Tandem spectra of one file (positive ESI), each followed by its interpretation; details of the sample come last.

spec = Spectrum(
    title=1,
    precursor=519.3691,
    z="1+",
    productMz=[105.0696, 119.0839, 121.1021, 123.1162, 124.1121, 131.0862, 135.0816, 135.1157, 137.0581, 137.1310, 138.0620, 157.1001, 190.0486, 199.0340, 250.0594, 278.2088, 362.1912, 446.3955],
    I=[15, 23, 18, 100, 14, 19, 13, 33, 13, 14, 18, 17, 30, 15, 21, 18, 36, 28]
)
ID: Best ion formula, uncertain: C31H51O6+. It comes off at 914 s.
Annotated peaks: 105.0696 C8H9+; 119.0839 C9H11+; 123.1162 C9H15+; 131.0862 C10H11+; 135.1157 C10H15+; 137.0581 C8H9O2+; 137.1310 C10H17+; 157.1001 C12H13+

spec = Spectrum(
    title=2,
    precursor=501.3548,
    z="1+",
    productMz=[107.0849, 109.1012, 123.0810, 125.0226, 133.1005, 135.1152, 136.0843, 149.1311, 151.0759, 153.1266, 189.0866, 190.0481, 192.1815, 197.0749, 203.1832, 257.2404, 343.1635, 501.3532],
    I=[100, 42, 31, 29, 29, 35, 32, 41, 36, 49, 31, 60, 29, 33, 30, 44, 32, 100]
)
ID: By mass alone: 123.0810 C8H11O+, 109.1012 C8H13+. No confident formula. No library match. It comes off at 914 s.

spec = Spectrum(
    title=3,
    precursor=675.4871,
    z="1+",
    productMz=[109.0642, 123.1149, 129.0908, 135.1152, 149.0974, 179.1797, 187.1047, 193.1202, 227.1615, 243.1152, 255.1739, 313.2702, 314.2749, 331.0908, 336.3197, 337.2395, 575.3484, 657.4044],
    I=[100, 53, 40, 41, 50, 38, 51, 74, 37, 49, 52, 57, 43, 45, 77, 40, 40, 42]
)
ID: No confident formula. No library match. It comes off at 915 s.

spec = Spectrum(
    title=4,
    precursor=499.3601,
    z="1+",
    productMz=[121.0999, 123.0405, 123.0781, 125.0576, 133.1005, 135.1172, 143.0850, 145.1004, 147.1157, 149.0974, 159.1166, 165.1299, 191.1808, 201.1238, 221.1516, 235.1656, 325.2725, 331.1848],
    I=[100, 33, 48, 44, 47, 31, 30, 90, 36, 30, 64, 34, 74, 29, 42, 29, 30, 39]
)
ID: By mass alone: 159.1166 C12H15+, 143.0850 C11H11+, 135.1172 C10H15+. No confident formula. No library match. It comes off at 917 s.

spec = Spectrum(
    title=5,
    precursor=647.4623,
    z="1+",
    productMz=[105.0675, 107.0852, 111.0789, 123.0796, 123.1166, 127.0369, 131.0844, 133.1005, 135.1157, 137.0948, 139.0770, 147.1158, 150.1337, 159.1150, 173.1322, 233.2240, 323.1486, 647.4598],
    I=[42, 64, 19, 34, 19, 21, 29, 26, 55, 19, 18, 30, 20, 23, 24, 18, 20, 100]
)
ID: By mass alone: 173.1322 C13H17+, 123.1166 C9H15+, 107.0852 C8H11+. No confident formula. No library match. It comes off at 917 s.

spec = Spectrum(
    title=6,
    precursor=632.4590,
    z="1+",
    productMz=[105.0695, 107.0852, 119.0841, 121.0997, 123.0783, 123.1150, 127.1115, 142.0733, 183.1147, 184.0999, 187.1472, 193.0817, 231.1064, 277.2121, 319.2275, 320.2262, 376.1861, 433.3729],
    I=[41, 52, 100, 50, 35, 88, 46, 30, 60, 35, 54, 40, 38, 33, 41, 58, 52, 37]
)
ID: By mass alone: 107.0852 C8H11+, 105.0695 C8H9+. No confident formula. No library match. It comes off at 918 s.

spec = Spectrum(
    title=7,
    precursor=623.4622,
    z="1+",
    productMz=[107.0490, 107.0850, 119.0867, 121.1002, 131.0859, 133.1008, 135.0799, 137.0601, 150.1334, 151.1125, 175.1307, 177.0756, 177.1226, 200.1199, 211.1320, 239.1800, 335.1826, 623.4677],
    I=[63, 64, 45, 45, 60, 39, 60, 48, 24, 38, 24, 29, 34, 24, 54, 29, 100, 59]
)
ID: By mass alone: 151.1125 C10H15O+, 131.0859 C10H11+, 107.0850 C8H11+. Candidate ion formulas, none certain: C35H63N2O7+ (83% of fragment height). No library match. It comes off at 921 s.

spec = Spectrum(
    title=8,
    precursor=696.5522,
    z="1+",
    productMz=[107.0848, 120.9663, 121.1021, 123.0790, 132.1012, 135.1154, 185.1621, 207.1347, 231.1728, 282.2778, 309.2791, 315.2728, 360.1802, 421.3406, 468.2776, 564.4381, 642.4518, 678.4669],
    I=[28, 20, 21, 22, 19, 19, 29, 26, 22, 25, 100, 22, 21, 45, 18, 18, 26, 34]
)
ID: No confident formula. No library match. It comes off at 921 s.

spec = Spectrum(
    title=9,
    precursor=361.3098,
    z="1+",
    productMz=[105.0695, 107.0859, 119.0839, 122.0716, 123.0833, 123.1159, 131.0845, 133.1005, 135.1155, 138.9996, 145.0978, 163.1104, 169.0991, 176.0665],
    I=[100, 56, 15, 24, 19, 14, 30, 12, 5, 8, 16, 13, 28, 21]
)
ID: Candidate ion formulas, none certain: C24H41O2+ (76% of fragment height). Assuming C24H41O2+: peaks explained: 169.0991 C13H13+, 163.1104 C11H15O+, 135.1155 C10H15+, 131.0845 C10H11+, 123.1159 C9H15+, 119.0839 C9H11+, 107.0859 C8H11+, 105.0695 C8H9+. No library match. It comes off at 922 s.

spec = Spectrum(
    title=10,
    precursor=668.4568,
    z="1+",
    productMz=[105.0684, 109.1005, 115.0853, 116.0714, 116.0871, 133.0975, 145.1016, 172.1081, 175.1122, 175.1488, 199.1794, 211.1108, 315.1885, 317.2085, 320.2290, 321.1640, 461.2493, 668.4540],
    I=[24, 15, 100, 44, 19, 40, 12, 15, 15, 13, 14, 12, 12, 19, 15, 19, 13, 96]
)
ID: By mass alone: 145.1016 C11H13+, 116.0714 C5H10NO2+, 115.0853 C5H11N2O+. No confident formula. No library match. It comes off at 922 s.

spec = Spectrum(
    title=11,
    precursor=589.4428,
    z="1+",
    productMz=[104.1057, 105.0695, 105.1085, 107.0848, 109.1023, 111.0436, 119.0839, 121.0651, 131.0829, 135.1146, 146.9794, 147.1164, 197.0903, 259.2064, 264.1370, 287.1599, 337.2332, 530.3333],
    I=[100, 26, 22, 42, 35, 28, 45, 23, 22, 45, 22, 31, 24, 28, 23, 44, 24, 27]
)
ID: Best ion formula, uncertain: C36H61O6+. This ion alone may not settle the call. It comes off at 922 s.

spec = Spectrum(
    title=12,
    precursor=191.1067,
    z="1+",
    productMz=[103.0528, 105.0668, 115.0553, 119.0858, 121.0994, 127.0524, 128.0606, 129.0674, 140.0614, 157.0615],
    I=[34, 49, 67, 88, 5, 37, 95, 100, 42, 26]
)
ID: Likely formula C12H14O2 ([M+H]+, ion C12H15O2+). It comes off at 923 s.
Annotated peaks: 103.0528 C8H7+; 119.0858 C9H11+; 127.0524 C10H7+
Candidates for C12H14O2 [M+H]+, with the chance of each: 4-hydroxy-4,7-dimethyl-2,3-dihydronaphthalen-1-one, Cc1ccc2c(c1)C(=O)CCC2(C)O (10%); something else (90%)

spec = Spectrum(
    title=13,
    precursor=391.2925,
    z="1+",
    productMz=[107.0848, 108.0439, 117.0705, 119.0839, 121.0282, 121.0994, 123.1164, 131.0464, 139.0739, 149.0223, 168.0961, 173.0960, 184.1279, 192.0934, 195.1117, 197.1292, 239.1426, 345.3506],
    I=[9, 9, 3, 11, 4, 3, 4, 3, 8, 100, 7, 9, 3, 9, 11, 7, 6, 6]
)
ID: Candidate ion formulas, none certain: C23H39N2O3+ (74% of fragment height). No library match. It comes off at 923 s.

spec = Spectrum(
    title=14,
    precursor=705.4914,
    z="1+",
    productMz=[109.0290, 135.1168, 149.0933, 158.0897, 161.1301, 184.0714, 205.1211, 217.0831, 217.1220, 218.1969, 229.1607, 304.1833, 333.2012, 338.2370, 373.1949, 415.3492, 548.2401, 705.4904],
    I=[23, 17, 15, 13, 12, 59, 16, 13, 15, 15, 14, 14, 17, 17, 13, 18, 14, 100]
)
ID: By mass alone: 135.1168 C10H15+, 109.0290 C6H5O2+. No confident formula. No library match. It comes off at 923 s.

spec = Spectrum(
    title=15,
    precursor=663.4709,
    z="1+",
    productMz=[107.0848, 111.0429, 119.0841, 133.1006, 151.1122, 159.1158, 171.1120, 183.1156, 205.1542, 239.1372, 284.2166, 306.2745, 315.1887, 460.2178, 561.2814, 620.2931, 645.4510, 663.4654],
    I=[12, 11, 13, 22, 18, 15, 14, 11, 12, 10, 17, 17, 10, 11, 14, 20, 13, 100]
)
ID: By mass alone: 151.1122 C10H15O+. No confident formula. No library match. It comes off at 923 s.

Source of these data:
Source: Oldenlandia diffusa
Mass spectrometer: 6545 Q-TOF LC/MS
Preparation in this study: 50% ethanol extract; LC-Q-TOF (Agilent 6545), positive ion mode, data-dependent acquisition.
Material: herbal medicine (traditional Chinese medicine) extract
Extract: 50% ethanol
Title: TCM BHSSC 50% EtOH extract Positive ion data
